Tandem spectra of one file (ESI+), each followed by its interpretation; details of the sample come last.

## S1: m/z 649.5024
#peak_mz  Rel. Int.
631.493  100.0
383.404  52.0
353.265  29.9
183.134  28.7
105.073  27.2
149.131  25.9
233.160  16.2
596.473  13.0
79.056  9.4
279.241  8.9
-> Ion formula probably C34H69N2O9+. Retention 9.5 min.

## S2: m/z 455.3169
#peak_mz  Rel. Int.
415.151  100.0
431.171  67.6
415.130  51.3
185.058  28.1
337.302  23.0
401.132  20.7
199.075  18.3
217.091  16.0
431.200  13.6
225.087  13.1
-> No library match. No confident formula. Retention 9.5 min.

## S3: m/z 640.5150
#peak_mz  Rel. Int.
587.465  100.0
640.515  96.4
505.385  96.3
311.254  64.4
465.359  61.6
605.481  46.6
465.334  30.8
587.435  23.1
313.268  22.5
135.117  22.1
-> Ion C37H70NO7+, likely [M+NH4]+ of C37H66O7; structure open. (p = 0.79). Retention 9.5 min.
Candidates for C37H66O7 [M+NH4]+, with the chance of each: Bullatacin, CCCCCCCCCCC(O)C1CCC(C2CCC(C(O)CCCCCCCCCCC(O)CC3=CC(C)OC3=O)O2)O1: 15%; Bullatacinone, CCCCCCCCCCC(O)C1CCC(C2CCC(C(O)CCCCCCCCCCC3CC(CC(C)=O)C(=O)O3)O2)O1: 9%; Squamocin, CCCCCCC(O)CCCC(O)C1CCC(C2CCC(C(O)CCCCCCCCCCCCC3=CC(C)OC3=O)O2)O1: 7%; CCCC(O)CCCCCCC(O)C1CCC(C2CCC(C(O)CCCCCCCCCCCCC3=CC(C)OC3=O)O2)O1: 4%; Squamostatin-D, CCCCCCCCCCC(O)C1CCC(C(O)CCC(O)C2CCC(CCCCCCCCCC3=CC(C)OC3=O)O2)O1: 3%; not listed: 62%
Peak formulas, by exact mass: 640.515 C37H70NO7+ precursor; 605.481 C37H65O6+ loss of H2O + NH3; 587.465 C37H63O5+ loss of 2 H2O + NH3; 465.359 C28H49O5+; 135.117 C10H15+

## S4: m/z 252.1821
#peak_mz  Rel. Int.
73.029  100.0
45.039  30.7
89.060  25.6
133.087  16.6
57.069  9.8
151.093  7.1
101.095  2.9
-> [M+NH4]+ of C11H22O5; best candidate, uncertain: 2-[2-(2-butoxyethoxy)ethoxy]ethyl formate, CCCCOCCOCCOCCOC=O. Likely class: Carboxylic acids and derivatives. (p = 0.53). Retention 9.6 min.
Candidates for C11H22O5 [M+NH4]+, with the chance of each: 2-[2-(2-butoxyethoxy)ethoxy]ethyl formate, CCCCOCCOCCOCCOC=O: 53%; not listed: 47%
Peak formulas, by exact mass: 133.087 C6H13O3+; 89.060 C4H9O2+; 73.029 C3H5O2+; 57.069 C4H9+

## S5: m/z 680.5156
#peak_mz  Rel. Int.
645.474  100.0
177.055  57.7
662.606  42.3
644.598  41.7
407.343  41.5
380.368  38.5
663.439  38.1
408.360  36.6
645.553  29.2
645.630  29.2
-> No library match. No confident formula. Retention 9.6 min.

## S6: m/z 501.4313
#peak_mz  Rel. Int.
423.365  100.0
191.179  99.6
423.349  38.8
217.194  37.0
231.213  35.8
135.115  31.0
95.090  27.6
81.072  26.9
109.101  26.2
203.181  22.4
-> Ion formula probably C33H57O3+. Likely class: Prenol lipids. (p = 0.81). Retention 9.7 min.
Peak formulas, by exact mass: 423.365 C30H47O+ loss of C3H10O2; 217.194 C16H25+; 191.179 C14H23+; 109.101 C8H13+

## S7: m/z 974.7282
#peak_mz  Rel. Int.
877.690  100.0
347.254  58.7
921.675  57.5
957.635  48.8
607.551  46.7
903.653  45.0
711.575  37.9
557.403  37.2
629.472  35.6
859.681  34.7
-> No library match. No confident formula. Retention 9.8 min.

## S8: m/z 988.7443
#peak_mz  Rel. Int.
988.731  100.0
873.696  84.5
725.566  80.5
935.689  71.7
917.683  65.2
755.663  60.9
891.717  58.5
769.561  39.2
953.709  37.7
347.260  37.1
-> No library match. No confident formula. Precursor loses H2O + NH3 to 953.709. Retention 9.8 min.

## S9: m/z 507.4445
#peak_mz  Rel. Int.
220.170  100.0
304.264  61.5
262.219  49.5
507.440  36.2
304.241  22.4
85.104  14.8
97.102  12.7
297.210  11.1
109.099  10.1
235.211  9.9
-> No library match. No confident formula. Low-mass fragments fit 97.102 C7H13+. Retention 9.9 min.

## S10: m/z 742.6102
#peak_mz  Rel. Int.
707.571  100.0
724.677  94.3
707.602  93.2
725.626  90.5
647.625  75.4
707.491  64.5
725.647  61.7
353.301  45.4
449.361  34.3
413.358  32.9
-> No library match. No confident formula. Precursor loses H2O + NH3 to 707.571. Retention 9.9 min.

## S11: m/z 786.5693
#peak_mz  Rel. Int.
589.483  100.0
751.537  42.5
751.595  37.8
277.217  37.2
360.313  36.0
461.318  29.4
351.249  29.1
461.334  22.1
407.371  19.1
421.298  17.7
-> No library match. No confident formula. Precursor loses H2O + NH3 to 751.537. Retention 9.9 min.

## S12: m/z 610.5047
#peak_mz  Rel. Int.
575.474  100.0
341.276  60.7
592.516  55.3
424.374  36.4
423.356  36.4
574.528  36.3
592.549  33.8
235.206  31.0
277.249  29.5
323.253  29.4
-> Ion formula probably C36H68NO6+. This scan alone may not settle the call. Retention 9.9 min.

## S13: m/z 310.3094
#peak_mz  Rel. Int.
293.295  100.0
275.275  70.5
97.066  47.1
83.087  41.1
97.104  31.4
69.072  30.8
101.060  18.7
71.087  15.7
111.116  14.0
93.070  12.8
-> Ion formula probably C20H40NO+. Much of the strong signal is not assigned to this ion. Retention 9.9 min.

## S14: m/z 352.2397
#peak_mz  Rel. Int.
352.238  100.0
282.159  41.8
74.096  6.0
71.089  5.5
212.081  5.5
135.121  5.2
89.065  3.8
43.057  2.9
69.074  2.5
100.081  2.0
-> Likely CCC(C)(C)c1cc(-n2nc3ccccc3n2)c(O)c(C(C)(C)CC)c1 (C22H29N3O, [M+H]+). This scan alone may not settle the call. (p = 0.87). Retention 10.0 min.
Candidates for C22H29N3O [M+H]+, with the chance of each: CCC(C)(C)c1cc(-n2nc3ccccc3n2)c(O)c(C(C)(C)CC)c1: 87%; not listed: 13%
Peak formulas, by exact mass: 352.238 C22H30N3O+ precursor; 282.159 C17H20N3O+ loss of C5H10; 212.081 C12H10N3O+; 74.096 C4H12N+

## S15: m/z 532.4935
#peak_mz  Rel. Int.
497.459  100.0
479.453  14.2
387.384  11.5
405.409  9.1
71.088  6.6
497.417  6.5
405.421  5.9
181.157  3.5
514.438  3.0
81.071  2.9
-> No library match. Formula candidates: C31H66NO5+ (score 0.65, explains 49%). Top candidate: [M+NH4]+ of C31H62O5. Under C31H66NO5+: assigned ions: 497.459 C31H61O4+, 405.409 C28H53O+, 387.384 C24H51O3+. Precursor loses H2O + NH3 to 497.459. Retention 10.0 min.

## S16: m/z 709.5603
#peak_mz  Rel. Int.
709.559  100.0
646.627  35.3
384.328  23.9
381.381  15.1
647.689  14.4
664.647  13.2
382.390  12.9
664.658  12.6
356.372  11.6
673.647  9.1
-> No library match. No confident formula. Retention 10.1 min.

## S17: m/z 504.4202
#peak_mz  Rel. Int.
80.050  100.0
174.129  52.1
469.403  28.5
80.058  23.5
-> Ion formula probably C35H54NO+. (p = 0.52). Retention 10.3 min.
Peak formulas, by exact mass: 174.129 C12H16N+; 80.050 C5H6N+

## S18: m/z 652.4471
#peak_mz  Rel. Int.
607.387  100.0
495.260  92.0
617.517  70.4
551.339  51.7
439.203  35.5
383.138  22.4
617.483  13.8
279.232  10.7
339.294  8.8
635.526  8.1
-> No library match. No confident formula. Precursor loses C2H7N to 607.387. Retention 10.4 min.

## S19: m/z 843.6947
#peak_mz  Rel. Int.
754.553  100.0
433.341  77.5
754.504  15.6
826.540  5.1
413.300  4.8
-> Ion formula probably C58H92NaO2+. This scan alone may not settle the call. Retention 10.4 min.

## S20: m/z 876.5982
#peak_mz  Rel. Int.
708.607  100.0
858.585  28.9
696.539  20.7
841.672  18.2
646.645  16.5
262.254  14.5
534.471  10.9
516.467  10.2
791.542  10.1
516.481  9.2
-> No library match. No confident formula. Precursor loses H2O to 858.585, C6H12O6 to 696.539. Retention 10.4 min.

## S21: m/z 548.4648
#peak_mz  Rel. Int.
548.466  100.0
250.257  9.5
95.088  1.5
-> Composition C32H63NNaO4+; not identified further. This ion alone may not settle the call. Retention 10.4 min.

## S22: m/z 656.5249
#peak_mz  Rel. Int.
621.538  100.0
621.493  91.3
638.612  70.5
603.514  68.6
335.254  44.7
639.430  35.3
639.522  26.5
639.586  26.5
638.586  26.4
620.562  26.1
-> Ion formula probably C41H70NO5+. Much of the strong signal is not assigned to this ion. Retention 10.4 min.

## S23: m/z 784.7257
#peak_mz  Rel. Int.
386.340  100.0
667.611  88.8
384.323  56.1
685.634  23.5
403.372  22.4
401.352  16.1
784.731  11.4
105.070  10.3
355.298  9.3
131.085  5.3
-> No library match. No confident formula. Low-mass fragments fit 131.085 C10H11+, 105.070 C8H9+. Retention 10.5 min.

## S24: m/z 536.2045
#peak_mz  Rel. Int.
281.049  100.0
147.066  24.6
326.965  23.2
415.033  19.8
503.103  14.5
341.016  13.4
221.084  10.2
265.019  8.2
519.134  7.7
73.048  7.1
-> Reads as siloxane background ion. (p = 0.95). Retention 10.5 min.

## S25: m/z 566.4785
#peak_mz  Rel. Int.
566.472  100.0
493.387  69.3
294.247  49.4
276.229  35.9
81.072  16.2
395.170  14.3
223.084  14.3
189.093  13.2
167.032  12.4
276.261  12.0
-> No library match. No confident formula. Retention 10.5 min.

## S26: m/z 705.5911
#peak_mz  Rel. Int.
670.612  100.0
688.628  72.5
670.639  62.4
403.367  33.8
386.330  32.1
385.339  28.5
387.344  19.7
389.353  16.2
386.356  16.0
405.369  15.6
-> Ion formula probably C39H82N2O6P+. Retention 10.6 min.

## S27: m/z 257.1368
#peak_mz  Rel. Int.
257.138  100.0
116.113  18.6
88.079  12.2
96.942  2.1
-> Composition C11H22NaO5+; not identified further. This ion alone may not settle the call. Retention 10.6 min.

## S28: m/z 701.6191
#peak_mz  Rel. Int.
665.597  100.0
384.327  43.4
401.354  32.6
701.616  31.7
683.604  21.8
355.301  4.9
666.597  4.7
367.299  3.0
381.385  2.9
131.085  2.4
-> [M+H]+ of C44H80N2O4; a weak lead is CCCCCCC(O)CCCCCCCCCCC(=O)NCc1cccc(CNC(=O)CCCCCCCCCCC(O)CCCCCC)c1 or something close to it. (p = 0.55). Retention 10.6 min.
Candidates for C44H80N2O4 [M+H]+, with the chance of each: CCCCCCC(O)CCCCCCCCCCC(=O)NCc1cccc(CNC(=O)CCCCCCCCCCC(O)CCCCCC)c1: 55%; CCCCCCC(O)CCCCCCCCCCC(=O)NCc1ccc(CNC(=O)CCCCCCCCCCC(O)CCCCCC)cc1: 5%; not listed: 40%
Peak formulas, by exact mass: 701.616 C44H81N2O4+ precursor; 665.597 C44H77N2O2+ loss of 2 H2O; 401.354 C26H45N2O+; 384.327 C26H42NO+; 355.301 C25H39O+

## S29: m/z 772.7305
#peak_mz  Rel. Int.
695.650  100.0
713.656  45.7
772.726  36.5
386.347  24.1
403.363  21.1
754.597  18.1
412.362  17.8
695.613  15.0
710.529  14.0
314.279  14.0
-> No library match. No confident formula. Precursor loses C3H9N to 713.656. Retention 10.8 min.

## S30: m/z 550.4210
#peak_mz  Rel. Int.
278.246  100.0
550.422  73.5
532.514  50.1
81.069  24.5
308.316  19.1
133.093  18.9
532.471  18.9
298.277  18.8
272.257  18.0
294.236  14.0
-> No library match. No confident formula. Retention 10.8 min.

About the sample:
Source given for the study: unidentified soil organisms
Acquired on: TripleTOF 5600
Study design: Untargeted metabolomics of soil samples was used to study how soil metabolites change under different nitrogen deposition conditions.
Material: soil
Method: positive mode, TripleTOF 5600
Data set: Nitrogen deposition soil samples
